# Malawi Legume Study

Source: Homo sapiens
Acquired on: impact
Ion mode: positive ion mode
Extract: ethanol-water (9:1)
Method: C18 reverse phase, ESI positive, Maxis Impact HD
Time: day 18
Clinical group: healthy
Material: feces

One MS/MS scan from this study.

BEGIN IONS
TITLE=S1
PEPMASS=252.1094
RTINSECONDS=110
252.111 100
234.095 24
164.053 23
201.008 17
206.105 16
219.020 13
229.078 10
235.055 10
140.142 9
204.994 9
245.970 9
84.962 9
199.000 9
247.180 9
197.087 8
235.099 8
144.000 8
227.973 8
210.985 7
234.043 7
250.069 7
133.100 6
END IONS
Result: Best ion formula, uncertain: C10H14N5O3+. A better scan would help confirm this.
